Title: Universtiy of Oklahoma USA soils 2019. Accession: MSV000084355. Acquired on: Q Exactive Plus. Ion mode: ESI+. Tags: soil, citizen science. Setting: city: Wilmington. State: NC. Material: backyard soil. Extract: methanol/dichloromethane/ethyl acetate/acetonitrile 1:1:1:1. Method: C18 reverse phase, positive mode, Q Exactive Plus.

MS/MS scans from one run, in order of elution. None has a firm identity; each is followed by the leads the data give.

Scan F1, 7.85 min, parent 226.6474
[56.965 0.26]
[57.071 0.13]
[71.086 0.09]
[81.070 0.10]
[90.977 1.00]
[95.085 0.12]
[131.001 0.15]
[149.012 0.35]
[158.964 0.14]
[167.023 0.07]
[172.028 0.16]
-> No confident match or formula.

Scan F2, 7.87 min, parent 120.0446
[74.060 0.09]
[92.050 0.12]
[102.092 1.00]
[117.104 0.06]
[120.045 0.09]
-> Neutral losses: CO to 92.050. Ion formula probably C7H6NO+. The call may need more than this one scan.

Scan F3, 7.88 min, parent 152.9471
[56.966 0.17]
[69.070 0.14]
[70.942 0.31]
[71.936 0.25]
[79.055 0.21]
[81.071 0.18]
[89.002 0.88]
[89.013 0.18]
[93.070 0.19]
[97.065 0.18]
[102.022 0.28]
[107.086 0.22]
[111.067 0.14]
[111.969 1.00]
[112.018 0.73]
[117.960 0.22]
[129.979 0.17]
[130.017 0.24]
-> No annotation.

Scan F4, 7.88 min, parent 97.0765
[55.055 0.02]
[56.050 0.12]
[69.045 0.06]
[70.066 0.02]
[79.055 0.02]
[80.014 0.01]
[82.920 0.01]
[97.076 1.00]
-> Neutral losses: HCN to 70.066, C2H4 to 69.045. Ion formula probably C5H9N2+.

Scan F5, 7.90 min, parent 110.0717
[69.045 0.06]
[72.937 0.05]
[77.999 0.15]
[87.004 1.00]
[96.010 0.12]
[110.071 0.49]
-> C5H8N3+; most likely C5H7N3 as [M+H]+. No structure assigned. Some main peaks are unassigned, so the spectrum may be mixed.

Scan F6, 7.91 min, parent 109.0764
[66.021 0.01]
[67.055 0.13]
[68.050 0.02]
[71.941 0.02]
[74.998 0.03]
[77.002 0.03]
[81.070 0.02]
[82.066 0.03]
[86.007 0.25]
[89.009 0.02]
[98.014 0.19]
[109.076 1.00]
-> Neutral losses: HCN to 82.066. Main product ions: 82.066 C5H8N+, 67.055 C5H7+. C6H9N2+; most likely C6H8N2 as [M+H]+. No structure assigned.

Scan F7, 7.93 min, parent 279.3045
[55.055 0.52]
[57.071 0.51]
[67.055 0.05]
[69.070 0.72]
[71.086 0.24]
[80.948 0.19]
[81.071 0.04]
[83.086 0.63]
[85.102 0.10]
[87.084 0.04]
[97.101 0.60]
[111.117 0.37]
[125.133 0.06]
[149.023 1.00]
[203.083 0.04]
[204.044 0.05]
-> Assigned ions: 97.101 C7H13+, 83.086 C6H11+, 69.070 C5H9+. Ion formula C20H39+; adduct and structure open.
Ranked candidates for C20H40O [M+H-H2O]+: phytol, CC(=CCO)CCCC(C)CCCC(C)CCCC(C)C, p=0.38 | Isophytol, C=CC(C)(O)CCCC(C)CCCC(C)CCCC(C)C, p=0.06 | 1-methylcyclononadecan-1-ol, CC1(O)CCCCCCCCCCCCCCCCCC1, p=0.04 | 2-methylnonadec-10-en-2-ol, CCCCCCCCC=CCCCCCCCC(C)(C)O, p=0.04 | none of these, p=0.48

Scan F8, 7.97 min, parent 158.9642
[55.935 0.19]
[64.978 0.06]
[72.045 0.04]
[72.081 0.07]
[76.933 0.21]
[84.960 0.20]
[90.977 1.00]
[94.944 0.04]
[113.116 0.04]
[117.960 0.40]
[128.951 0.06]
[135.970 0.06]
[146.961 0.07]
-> Likely inorganic or metal-containing ion.

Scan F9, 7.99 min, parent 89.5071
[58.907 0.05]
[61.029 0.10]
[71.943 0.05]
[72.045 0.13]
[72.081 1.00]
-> No annotation.

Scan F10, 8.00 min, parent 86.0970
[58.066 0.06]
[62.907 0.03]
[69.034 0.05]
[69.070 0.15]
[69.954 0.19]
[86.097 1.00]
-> Neutral losses: NH3 to 69.070, C2H4 to 58.066. Assigned ions: 69.070 C5H9+, 58.066 C3H8N+. C5H12N+; most likely C5H11N as [M+H]+. No structure assigned.

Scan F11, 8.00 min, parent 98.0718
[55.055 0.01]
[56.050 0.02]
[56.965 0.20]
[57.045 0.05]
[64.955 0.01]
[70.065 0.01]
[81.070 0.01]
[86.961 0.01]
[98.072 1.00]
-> Ion formula probably C4H8N3+. The call may need more than this one scan.

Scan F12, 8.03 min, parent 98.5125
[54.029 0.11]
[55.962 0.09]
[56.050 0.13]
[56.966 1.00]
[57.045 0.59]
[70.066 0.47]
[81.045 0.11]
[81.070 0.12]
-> Unassigned.

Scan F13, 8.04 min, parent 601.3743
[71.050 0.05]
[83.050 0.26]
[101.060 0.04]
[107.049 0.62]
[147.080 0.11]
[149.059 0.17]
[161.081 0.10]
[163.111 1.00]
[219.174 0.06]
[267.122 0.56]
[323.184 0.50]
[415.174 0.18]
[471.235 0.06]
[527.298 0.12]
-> Assigned ions: 267.122 C14H19O5+, 163.111 C11H15O+, 107.049 C7H7O+. Ion formula probably C35H53O8+.
Ranked candidates for C35H52O8 [M+H]+: CC(C)(C)c1cc(CCC(=O)OCC(CO)(CO)COC(=O)CCc2cc(C(C)(C)C)c(O)c(C(C)(C)C)c2)ccc1O (in silico), p=0.16 | none of these, p=0.84

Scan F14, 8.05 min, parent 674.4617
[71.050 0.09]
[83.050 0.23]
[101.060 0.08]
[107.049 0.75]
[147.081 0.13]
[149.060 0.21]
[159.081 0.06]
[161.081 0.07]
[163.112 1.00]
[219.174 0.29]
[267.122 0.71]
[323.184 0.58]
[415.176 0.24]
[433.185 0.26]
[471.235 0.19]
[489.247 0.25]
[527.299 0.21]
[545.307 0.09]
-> [M+NH4]+ of C39H60O8, probably CC(C)(C)c1cc(CCC(=O)OCC(CO)(CO)COC(=O)CCc2cc(C(C)(C)C)c(O)c(C(C)(C)C)c2)cc(C(C)(C)C)c1O. Likely class: Benzene and substituted derivatives.
Ranked candidates for C39H60O8 [M+NH4]+: CC(C)(C)c1cc(CCC(=O)OCC(CO)(CO)COC(=O)CCc2cc(C(C)(C)C)c(O)c(C(C)(C)C)c2)cc(C(C)(C)C)c1O, p=0.76 | none of these, p=0.24

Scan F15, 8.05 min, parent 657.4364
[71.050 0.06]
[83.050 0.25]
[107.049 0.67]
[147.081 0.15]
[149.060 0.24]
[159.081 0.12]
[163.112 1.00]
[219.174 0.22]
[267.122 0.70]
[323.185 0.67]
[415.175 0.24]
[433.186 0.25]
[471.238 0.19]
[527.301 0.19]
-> Main product ions: 267.122 C14H19O5+, 163.112 C11H15O+. [M+H]+ of C39H60O8, probably CC(C)(C)c1cc(CCC(=O)OCC(CO)(CO)COC(=O)CCc2cc(C(C)(C)C)c(O)c(C(C)(C)C)c2)cc(C(C)(C)C)c1O.
Ranked candidates for C39H60O8 [M+H]+: CC(C)(C)c1cc(CCC(=O)OCC(CO)(CO)COC(=O)CCc2cc(C(C)(C)C)c(O)c(C(C)(C)C)c2)cc(C(C)(C)C)c1O, p=0.72 | none of these, p=0.28

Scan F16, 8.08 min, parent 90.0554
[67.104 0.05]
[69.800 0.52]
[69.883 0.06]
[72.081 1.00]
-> Ion formula C3H8NO2+; adduct and structure open. A better scan would help confirm this. Some main peaks are unassigned, so the spectrum may be mixed.

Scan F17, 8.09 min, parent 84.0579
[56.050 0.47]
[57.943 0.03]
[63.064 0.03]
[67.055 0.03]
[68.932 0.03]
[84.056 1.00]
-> By mass alone: 67.055 C5H7+, 56.050 C3H6N+.

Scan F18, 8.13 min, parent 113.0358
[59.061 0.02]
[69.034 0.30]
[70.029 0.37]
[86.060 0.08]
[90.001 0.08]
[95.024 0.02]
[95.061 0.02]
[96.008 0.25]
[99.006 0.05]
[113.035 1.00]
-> Neutral losses: NH3 to 96.008, HNCO to 70.029. By mass alone: 96.008 C4H2NO2+, 95.024 C4H3N2O+, 70.029 C3H4NO+, 69.034 C4H5O+.

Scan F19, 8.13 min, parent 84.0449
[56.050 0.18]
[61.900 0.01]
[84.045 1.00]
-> Neutral losses: CO to 56.050. Ion formula C4H6NO+; adduct and structure open. A better scan would help confirm this.

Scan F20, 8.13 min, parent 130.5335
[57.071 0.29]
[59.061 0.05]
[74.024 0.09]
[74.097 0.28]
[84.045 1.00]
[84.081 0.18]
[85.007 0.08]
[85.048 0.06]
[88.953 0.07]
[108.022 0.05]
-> Not annotated.

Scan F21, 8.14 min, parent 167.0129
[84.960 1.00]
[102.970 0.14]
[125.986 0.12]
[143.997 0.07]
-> Reads as calcium adduct ion (CaC5H7N2O2+).

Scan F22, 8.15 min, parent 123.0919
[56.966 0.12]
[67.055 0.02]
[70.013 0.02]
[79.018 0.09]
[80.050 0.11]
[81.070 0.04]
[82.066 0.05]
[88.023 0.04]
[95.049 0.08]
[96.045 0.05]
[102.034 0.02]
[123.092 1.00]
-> Ion formula C7H11N2+; adduct and structure open. A better scan would help confirm this.

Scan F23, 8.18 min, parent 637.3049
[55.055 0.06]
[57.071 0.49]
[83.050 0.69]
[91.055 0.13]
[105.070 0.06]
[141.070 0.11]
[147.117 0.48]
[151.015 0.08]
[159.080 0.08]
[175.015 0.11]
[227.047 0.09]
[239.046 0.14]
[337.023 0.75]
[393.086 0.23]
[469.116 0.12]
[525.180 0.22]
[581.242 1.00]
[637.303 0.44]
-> Neutral losses: C4H8 to 581.242. Fragment formulas: 581.242 C29H43O8P2+, 337.023 C11H15O8P2+, 83.050 C5H7O+. Ion formula probably C33H51O8P2+.
Ranked candidates for C33H50O8P2 [M+H]+: CC(C)(C)c1ccc(OP2(=O)OCC3(CO2)COP(=O)(Oc2ccc(C(C)(C)C)cc2C(C)(C)C)OC3)c(C(C)(C)C)c1, p=0.49 | none of these, p=0.51

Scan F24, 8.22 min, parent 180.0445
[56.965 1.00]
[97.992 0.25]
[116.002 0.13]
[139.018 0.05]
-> Reads as calcium adduct ion (CaC6H10N3O+).

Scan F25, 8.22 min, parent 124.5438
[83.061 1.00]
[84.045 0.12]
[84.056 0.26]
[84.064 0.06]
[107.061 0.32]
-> Unassigned.
